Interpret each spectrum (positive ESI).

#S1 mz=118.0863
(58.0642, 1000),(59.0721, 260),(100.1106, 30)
Small ions: 58.0642 C3H8N+. Formula candidates: C5H12NO2+ 0.17. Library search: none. RT 0.1 min.

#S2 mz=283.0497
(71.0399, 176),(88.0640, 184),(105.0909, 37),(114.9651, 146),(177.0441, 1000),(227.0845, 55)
No confident formula. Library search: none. RT 0.4 min.

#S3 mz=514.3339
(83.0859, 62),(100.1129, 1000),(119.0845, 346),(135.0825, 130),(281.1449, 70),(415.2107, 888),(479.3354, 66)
Small ions: 100.1129 C6H14N+, 83.0859 C6H11+. No confident formula. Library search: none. RT 0.6 min.

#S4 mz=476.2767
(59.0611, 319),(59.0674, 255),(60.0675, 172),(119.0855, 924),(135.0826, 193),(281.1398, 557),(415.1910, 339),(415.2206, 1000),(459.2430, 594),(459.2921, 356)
Small ions: 119.0855 C9H11+, 59.0611 C2H7N2+. No confident formula. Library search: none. RT 0.7 min.

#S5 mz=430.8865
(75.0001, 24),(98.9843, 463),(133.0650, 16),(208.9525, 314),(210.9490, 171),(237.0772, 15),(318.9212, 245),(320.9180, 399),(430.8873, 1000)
Likely inorganic or metal-containing ion. Estimated probability 0.80. RT 0.9 min.

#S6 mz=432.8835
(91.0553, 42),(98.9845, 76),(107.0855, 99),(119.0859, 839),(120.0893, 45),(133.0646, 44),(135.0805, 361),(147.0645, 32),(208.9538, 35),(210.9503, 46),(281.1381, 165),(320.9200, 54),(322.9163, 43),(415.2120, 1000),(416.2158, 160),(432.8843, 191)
Small ions: 119.0859 C9H11+, 107.0855 C8H11+. No confident formula. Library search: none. RT 0.9 min.

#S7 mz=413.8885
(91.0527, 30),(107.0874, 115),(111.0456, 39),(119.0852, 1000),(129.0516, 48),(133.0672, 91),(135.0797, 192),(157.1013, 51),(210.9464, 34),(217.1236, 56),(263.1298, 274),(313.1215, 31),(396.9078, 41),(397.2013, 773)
Small ions: 157.1013 C12H13+, 119.0852 C9H11+. No confident formula. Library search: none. RT 0.9 min.

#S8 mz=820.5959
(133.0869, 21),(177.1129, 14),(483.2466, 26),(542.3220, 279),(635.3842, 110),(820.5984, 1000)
Tentative composition C40H86NO15+. The call may need more than this one scan. RT 1.5 min.

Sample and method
Source: Homo sapiens
Study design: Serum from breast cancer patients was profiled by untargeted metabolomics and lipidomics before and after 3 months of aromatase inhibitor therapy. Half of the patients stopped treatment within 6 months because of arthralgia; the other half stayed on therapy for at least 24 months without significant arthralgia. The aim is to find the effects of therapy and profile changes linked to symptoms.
Sample: clinical group: no significant arthralgia, stayed on therapy; method: positive mode; time: 3 months; material: serum; treatment: aromatase inhibitor therapy
Title: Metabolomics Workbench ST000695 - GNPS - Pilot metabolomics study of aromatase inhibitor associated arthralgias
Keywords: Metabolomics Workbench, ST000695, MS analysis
